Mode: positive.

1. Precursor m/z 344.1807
	ion 70.0654: 1000 (C4H8N+)
	ion 72.0810: 115 (C4H10N+)
	ion 84.0806: 80 (C5H10N+)
	ion 86.0964: 429 (C5H12N+)
	ion 88.0393: 90 (C3H6NO2+)
	ion 105.0334: 50 (C7H5O+)
	ion 110.0711: 42 (C5H8N3+)
	ion 116.0704: 117 (C5H10NO2+)
	ion 125.0709: 66 (C6H9N2O+)
	ion 129.1020: 71 (C6H13N2O+)
	ion 130.0858: 44 (C6H12NO2+)
	ion 132.1017: 56 (C6H14NO2+)
	ion 155.0813: 58 (C7H11N2O2+)
	ion 155.1173: 46 (C8H15N2O+)
	ion 167.0816: 86 (C8H11N2O2+)
	ion 183.1127: 42 (C9H15N2O2+)
	ion 185.0918: 523 (C8H13N2O3+)
	ion 186.0948: 46
	ion 196.0599: 66 (C9H10NO4+)
	ion 200.1393: 165 (C9H18N3O2+)
	ion 213.0868: 233 (C9H13N2O4+)
	ion 228.1339: 44 (C10H18N3O3+)
	ion 229.1545: 346 (C11H21N2O3+)
	ion 230.1577: 48
	ion 267.1334: 73 (C13H19N2O4+ (loss of C2H7NO2))
	ion 309.1440: 91 (C15H21N2O5+ (loss of H2O + NH3))
	ion 326.1695: 49 (C15H24N3O5+ (loss of H2O))
	ion 344.1808: 134 (precursor)
Which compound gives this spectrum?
Tentatively Asp-Pro-Ile, CCC(C)C(NC(=O)C1CCCN1C(=O)C(N)CC(=O)O)C(=O)O or a related isomer (C15H25N3O6, [M+H]+). Eluted at 1.5 min.
Possible structures for C15H25N3O6 [M+H]+ (probability): Asp-Pro-Ile, CCC(C)C(NC(=O)C1CCCN1C(=O)C(N)CC(=O)O)C(=O)O, p=24% | Asp-Pro-Leu, CC(C)CC(NC(=O)C1CCCN1C(=O)C(N)CC(=O)O)C(=O)O, p=16% | something else, p=60%

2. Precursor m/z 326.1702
	ion 60.0560: 66
	ion 70.0654: 404 (C4H8N+)
	ion 71.0857: 69 (C5H11+)
	ion 72.0809: 75 (C4H10N+)
	ion 84.0808: 102 (C5H10N+)
	ion 86.0965: 132 (C5H12N+)
	ion 95.0603: 99 (C5H7N2+)
	ion 110.0711: 209 (C5H8N3+)
	ion 112.0868: 130 (C5H10N3+)
	ion 116.0703: 75 (C5H10NO2+)
	ion 134.0472: 37
	ion 152.0940: 70 (C8H12N2O+•)
	ion 156.0765: 204 (C6H10N3O2+)
	ion 183.1493: 70 (C10H19N2O+)
	ion 211.1447: 81 (C11H19N2O2+)
	ion 213.1231: 200 (C10H17N2O3+)
	ion 229.1549: 66 (C11H21N2O3+ (loss of C4H3NO2))
	ion 232.0293: 37
	ion 233.0129: 82
	ion 233.0366: 106
	ion 247.1187: 266 (C14H17NO3+•)
	ion 260.0226: 35
	ion 261.0062: 74
	ion 261.0312: 116
	ion 264.1703: 37 (C14H22N3O2+ (loss of CH2O3))
	ion 308.0261: 194
	ion 309.0093: 36
	ion 326.1701: 1000 (precursor)
Best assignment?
Likely formula C15H23N3O5 ([M+H]+, ion C15H24N3O5+). A better scan would help confirm this. Eluted at 1.5 min.

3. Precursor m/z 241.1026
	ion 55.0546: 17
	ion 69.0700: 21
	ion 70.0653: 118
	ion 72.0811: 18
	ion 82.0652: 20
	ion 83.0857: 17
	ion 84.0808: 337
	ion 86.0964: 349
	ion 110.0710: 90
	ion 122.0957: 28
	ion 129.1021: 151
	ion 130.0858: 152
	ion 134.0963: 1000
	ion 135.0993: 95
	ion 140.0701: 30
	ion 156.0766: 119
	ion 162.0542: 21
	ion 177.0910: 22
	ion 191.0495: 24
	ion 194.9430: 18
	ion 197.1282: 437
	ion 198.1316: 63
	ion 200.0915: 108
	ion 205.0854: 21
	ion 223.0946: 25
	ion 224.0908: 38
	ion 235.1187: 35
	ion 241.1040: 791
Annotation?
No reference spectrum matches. No confident formula. Low-mass fragments fit 70.0653 C4H8N+. Eluted at 1.5 min.

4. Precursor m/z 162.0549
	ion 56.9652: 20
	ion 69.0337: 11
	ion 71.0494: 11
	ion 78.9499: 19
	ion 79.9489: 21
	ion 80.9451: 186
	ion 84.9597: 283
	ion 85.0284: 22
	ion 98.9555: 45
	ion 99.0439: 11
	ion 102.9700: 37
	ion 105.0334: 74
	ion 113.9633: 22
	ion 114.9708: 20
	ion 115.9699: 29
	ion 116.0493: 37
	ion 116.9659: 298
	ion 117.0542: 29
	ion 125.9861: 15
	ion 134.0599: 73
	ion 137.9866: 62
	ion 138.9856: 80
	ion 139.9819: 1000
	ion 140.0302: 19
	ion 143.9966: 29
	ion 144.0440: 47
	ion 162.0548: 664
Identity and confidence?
Composition C9H8NO2+; not identified further. May be an in-source fragment. Much of the strong signal is not assigned to this ion. Eluted at 1.5 min.

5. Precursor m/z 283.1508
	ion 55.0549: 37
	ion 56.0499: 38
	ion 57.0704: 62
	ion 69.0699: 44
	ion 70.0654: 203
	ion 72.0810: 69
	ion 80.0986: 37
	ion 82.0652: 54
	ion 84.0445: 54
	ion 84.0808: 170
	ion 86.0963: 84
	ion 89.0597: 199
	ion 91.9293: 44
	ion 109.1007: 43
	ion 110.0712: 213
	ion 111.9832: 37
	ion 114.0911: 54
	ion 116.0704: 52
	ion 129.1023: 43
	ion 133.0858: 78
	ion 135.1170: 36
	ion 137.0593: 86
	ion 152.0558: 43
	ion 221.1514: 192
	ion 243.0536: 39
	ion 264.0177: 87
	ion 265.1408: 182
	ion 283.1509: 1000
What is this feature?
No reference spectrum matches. No confident formula. Losses from the precursor: H2O to 265.1408. Low-mass fragments fit 116.0704 C5H10NO2+, 109.1007 C8H13+, 89.0597 C4H9O2+, 86.0963 C5H12N+, 84.0808 C5H10N+, 82.0652 C5H8N+, 72.0810 C4H10N+, 70.0654 C4H8N+, 69.0699 C5H9+, 57.0704 C4H9+, 56.0499 C3H6N+, 55.0549 C4H7+. Eluted at 1.5 min.

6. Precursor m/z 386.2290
	ion 70.0654: 312 (C4H8N+)
	ion 72.0810: 112 (C4H10N+)
	ion 74.0601: 16 (C3H8NO+)
	ion 83.0604: 18 (C4H7N2+)
	ion 84.0443: 57 (C4H6NO+)
	ion 84.0806: 90 (C5H10N+)
	ion 86.0964: 162 (C5H12N+)
	ion 95.0601: 48 (C5H7N2+)
	ion 110.0712: 342 (C5H8N3+)
	ion 112.0866: 67 (C5H10N3+)
	ion 113.0707: 30 (C5H9N2O+)
	ion 116.0702: 23 (C5H10NO2+)
	ion 129.1019: 47 (C6H13N2O+)
	ion 132.1017: 24 (C6H14NO2+)
	ion 136.0754: 91 (C8H10NO+)
	ion 140.0678: 26
	ion 143.1177: 16 (C7H15N2O+)
	ion 152.0703: 59 (C8H10NO2+)
	ion 156.0766: 141 (C6H10N3O2+)
	ion 164.0708: 18 (C9H10NO2+)
	ion 170.0809: 25 (C8H12NO3+)
	ion 217.1187: 123 (C9H17N2O4+)
	ion 229.1551: 92 (C11H21N2O3+)
	ion 327.1876: 15
	ion 340.2220: 186 (C17H30N3O4+ (loss of CH2O2))
	ion 341.2213: 16
	ion 342.2399: 27 (C17H32N3O4+ (loss of CO2))
	ion 386.2281: 1000 (precursor)
What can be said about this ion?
Likely formula C18H31N3O6 ([M+H]+, ion C18H32N3O6+). Eluted at 1.6 min.

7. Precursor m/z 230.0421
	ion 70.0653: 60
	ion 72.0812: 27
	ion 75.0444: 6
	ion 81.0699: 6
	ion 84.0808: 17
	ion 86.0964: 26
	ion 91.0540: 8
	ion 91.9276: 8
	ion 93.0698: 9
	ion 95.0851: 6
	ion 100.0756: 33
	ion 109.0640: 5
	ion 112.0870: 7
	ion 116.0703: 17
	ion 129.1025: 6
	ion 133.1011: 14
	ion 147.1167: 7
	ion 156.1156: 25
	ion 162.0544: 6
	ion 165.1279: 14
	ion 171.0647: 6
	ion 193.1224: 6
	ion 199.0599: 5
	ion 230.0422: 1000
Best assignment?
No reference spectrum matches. Ranked ion formulas (unconfirmed): C5H13NO7P+ (55% of fragment height). Low-mass fragments fit 116.0703 C5H10NO2+, 91.0540 C7H7+, 75.0444 C3H7O2+, 72.0812 C4H10N+, 70.0653 C4H8N+. Eluted at 1.6 min.

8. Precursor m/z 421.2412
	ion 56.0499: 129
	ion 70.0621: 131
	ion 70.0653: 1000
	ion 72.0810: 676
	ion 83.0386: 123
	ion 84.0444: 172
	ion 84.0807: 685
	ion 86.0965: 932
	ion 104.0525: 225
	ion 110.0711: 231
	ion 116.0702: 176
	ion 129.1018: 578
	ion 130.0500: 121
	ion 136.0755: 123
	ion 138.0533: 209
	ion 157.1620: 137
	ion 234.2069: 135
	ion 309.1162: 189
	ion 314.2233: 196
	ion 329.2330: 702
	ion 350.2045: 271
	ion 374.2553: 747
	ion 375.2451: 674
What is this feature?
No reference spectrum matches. No confident formula. Low-mass fragments fit 130.0500 C5H8NO3+, 116.0702 C5H10NO2+, 86.0965 C5H12N+, 84.0807 C5H10N+, 84.0444 C4H6NO+, 72.0810 C4H10N+, 70.0653 C4H8N+, 56.0499 C3H6N+. Eluted at 1.6 min.

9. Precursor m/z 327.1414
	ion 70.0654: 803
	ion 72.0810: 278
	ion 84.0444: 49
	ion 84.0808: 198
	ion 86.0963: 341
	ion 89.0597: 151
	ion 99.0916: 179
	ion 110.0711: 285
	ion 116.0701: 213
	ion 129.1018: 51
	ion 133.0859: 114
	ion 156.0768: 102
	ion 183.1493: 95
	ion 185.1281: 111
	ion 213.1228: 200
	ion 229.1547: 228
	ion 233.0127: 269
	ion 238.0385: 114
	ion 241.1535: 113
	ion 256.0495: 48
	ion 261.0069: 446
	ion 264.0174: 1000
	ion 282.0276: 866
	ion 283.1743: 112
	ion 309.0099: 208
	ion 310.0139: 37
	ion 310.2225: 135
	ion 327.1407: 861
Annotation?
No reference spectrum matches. No confident formula. Low-mass fragments fit 116.0701 C5H10NO2+, 99.0916 C5H11N2+, 89.0597 C4H9O2+, 86.0963 C5H12N+, 84.0808 C5H10N+, 72.0810 C4H10N+, 70.0654 C4H8N+. Eluted at 1.6 min.

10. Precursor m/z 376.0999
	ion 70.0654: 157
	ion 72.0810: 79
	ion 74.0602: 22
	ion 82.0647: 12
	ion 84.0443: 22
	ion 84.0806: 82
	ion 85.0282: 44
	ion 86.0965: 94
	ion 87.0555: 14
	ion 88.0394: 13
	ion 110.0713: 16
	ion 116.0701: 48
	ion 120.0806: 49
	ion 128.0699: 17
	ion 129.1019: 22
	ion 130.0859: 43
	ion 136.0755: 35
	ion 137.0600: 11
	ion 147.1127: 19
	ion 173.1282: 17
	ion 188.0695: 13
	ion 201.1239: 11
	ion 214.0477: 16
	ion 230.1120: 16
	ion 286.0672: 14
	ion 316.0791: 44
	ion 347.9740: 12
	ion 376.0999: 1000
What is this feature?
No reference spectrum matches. No confident formula. Losses from the precursor: C2H4O2 to 316.0791, C6H10O5 to 214.0477. Low-mass fragments fit 120.0806 C8H10N+, 116.0701 C5H10NO2+, 88.0394 C3H6NO2+, 87.0555 C3H7N2O+, 86.0965 C5H12N+, 85.0282 C4H5O2+, 84.0806 C5H10N+, 84.0443 C4H6NO+, 82.0647 C5H8N+, 74.0602 C3H8NO+, 72.0810 C4H10N+, 70.0654 C4H8N+. Eluted at 1.6 min.

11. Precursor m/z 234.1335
	ion 57.0704: 56 (C4H9+)
	ion 70.0655: 59 (C4H8N+)
	ion 72.0447: 61 (C3H6NO+)
	ion 72.0810: 95 (C4H10N+)
	ion 84.0807: 20
	ion 84.9598: 19
	ion 85.0648: 65 (C5H9O+)
	ion 86.0965: 76 (C5H12N+)
	ion 87.0441: 45 (C4H7O2+)
	ion 88.0392: 75 (C3H6NO2+)
	ion 90.0549: 36
	ion 103.0751: 35
	ion 104.0705: 1000 (C4H10NO2+)
	ion 105.0741: 38
	ion 116.0343: 30
	ion 116.0705: 55 (C5H10NO2+)
	ion 124.0755: 56 (C7H10NO+)
	ion 130.0497: 52 (C5H8NO3+)
	ion 142.0864: 18
	ion 146.1172: 46 (C7H16NO2+ (loss of C3H4O3))
	ion 153.0906: 33
	ion 179.1066: 44
	ion 184.0966: 62 (C9H14NO3+ (loss of CH6O2))
	ion 198.1123: 35
	ion 202.1070: 103 (C9H16NO4+ (loss of CH4O))
	ion 216.1227: 125 (C10H18NO4+ (loss of H2O))
	ion 217.1252: 30
	ion 234.1350: 76 (precursor)
Annotation?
Tentatively Methyl pantothenate, COC(=O)CCNC(=O)C(O)C(C)(C)CO (C10H19NO5, [M+H]+). Eluted at 1.6 min.
Possible structures for C10H19NO5 [M+H]+ (probability): Methyl pantothenate, COC(=O)CCNC(=O)C(O)C(C)(C)CO, p=62% | something else, p=38%

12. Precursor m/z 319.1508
	ion 60.0554: 25
	ion 70.0653: 48 (C4H8N+)
	ion 72.0810: 24
	ion 84.0800: 19
	ion 86.0964: 25
	ion 111.0553: 29
	ion 113.0700: 15
	ion 120.0807: 24
	ion 129.1012: 15
	ion 132.0442: 37
	ion 173.0921: 27
	ion 187.0868: 24
	ion 188.0708: 35
	ion 230.0916: 18
	ion 231.0763: 107 (C12H11N2O3+ (loss of C2H8N4))
	ion 232.0790: 18
	ion 233.1393: 77 (C12H17N4O+ (loss of C2H2N2O2))
	ion 234.1232: 29
	ion 259.1183: 223 (C13H15N4O2+ (loss of CH4N2O))
	ion 260.1011: 18
	ion 260.1258: 33
	ion 277.1287: 1000 (C13H17N4O3+ (loss of CH2N2))
	ion 278.1319: 165
	ion 284.1134: 50 (C14H14N5O2+ (loss of H2O + NH3))
	ion 301.1405: 22
	ion 302.1235: 512 (C14H16N5O3+ (loss of NH3))
	ion 303.1265: 103
	ion 319.1509: 744 (precursor)
Annotation?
Ion formula probably C14H19N6O3+. Eluted at 1.6 min.

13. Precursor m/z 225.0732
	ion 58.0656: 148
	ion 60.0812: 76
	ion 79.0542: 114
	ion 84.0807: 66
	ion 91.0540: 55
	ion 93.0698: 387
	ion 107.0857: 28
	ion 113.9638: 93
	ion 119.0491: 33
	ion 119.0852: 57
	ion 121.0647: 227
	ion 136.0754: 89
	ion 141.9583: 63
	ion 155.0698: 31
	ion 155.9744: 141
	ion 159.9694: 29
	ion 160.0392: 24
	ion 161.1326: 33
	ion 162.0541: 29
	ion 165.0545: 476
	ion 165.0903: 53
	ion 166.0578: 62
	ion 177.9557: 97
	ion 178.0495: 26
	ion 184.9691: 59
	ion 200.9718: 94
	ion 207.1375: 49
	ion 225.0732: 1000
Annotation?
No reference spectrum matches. No confident formula. Low-mass fragments fit 93.0698 C7H9+, 79.0542 C6H7+, 60.0812 C3H10N+. Eluted at 1.6 min.

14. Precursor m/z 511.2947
	ion 58.0655: 81 (C3H8N+)
	ion 70.0654: 376 (C4H8N+)
	ion 72.0809: 532 (C4H10N+)
	ion 84.0445: 112 (C4H6NO+)
	ion 84.0807: 326 (C5H10N+)
	ion 85.0286: 65 (C4H5O2+)
	ion 86.0965: 235 (C5H12N+)
	ion 104.0140: 48
	ion 112.1120: 694 (C7H14N+)
	ion 113.1151: 62
	ion 126.0540: 58 (C6H8NO2+)
	ion 129.1019: 76 (C6H13N2O+)
	ion 129.1382: 589 (C7H17N2+)
	ion 136.0757: 115 (C8H10NO+)
	ion 165.8568: 56
	ion 216.1681: 56
	ion 347.1210: 66
	ion 437.2071: 204 (C25H29N2O5+ (loss of C3H10N2))
	ion 464.9399: 58
	ion 494.2637: 209 (C28H36N3O5+ (loss of NH3))
	ion 511.2923: 1000 (precursor)
Which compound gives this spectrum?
Ion formula probably C28H39N4O5+. Eluted at 1.6 min.

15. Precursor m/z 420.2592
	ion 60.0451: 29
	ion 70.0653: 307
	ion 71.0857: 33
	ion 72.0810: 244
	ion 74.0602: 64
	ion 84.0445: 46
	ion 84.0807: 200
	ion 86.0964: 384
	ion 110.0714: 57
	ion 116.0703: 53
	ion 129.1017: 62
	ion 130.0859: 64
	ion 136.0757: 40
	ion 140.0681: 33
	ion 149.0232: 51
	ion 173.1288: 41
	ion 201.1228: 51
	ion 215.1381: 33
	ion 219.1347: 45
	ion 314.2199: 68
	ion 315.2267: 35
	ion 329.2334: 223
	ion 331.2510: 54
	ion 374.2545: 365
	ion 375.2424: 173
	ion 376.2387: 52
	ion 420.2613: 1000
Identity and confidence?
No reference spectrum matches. No confident formula. Losses from the precursor: CH2O2 to 374.2545. Low-mass fragments fit 116.0703 C5H10NO2+, 86.0964 C5H12N+, 84.0807 C5H10N+, 84.0445 C4H6NO+, 74.0602 C3H8NO+, 72.0810 C4H10N+, 71.0857 C5H11+, 70.0653 C4H8N+, 60.0451 C2H6NO+. Eluted at 1.6 min.

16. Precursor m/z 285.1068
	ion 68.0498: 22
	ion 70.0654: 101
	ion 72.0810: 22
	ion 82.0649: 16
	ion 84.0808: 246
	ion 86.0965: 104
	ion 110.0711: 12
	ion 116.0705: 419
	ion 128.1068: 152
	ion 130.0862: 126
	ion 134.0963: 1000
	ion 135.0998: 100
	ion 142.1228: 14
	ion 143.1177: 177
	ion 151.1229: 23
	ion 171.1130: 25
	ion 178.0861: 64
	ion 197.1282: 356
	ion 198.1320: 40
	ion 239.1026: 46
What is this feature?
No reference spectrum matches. Ranked ion formulas (unconfirmed): C12H17N2O6+ (90% of fragment height). The first would be C12H16N2O6 as [M+H]+. Under C12H17N2O6+: main product ions: 239.1026 C11H15N2O4+, 197.1282 C10H17N2O2+, 178.0861 C10H12NO2+, 134.0963 C9H12N+, 130.0862 C6H12NO2+, 128.1068 C7H14NO+, 116.0705 C5H10NO2+, 86.0965 C5H12N+, 84.0808 C5H10N+, 70.0654 C4H8N+. Eluted at 1.6 min.

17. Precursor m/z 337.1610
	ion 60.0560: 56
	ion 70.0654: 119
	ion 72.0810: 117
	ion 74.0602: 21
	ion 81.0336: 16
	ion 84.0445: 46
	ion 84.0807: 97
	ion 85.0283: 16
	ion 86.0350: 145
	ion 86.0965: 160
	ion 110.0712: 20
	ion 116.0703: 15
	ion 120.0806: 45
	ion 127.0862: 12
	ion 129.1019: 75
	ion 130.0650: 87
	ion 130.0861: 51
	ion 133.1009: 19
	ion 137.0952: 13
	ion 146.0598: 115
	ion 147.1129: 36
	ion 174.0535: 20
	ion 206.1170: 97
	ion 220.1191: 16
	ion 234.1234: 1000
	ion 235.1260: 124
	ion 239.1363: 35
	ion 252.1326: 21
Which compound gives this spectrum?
Likely metal adduct ion. Eluted at 1.7 min.

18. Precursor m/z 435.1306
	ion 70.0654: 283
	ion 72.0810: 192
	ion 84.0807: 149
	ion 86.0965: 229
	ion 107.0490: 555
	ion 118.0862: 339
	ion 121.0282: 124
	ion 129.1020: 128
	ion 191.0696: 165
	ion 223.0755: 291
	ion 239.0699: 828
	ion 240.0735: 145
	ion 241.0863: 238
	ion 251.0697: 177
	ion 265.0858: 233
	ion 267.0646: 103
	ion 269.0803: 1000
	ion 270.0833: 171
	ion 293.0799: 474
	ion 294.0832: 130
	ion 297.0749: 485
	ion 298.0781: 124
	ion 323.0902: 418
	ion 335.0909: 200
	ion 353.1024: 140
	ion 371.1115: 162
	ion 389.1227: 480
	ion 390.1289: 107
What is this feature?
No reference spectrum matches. Ranked ion formulas (unconfirmed): C21H24ClN2O6+ (94% of fragment height). Low-mass fragments fit 118.0862 C5H12NO2+, 86.0965 C5H12N+, 84.0807 C5H10N+, 72.0810 C4H10N+, 70.0654 C4H8N+. Eluted at 1.7 min.

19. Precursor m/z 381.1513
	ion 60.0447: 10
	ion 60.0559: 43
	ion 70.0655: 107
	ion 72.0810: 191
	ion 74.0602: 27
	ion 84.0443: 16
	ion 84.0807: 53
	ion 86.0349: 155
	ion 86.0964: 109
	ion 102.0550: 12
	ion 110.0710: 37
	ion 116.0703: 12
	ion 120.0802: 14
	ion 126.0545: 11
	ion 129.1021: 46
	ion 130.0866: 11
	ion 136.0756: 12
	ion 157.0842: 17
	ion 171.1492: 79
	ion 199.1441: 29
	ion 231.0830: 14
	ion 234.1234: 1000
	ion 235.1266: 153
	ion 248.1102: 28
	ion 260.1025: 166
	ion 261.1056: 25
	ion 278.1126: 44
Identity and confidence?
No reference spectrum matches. No confident formula. Low-mass fragments fit 86.0964 C5H12N+, 84.0807 C5H10N+, 72.0810 C4H10N+, 70.0655 C4H8N+. Eluted at 1.7 min.

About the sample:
Species: Mus musculus
Acquired on: Q Exactive
Method: C18 UHPLC, Q Exactive, positive mode
Strain: C57BL/6N
Material: feces
Title: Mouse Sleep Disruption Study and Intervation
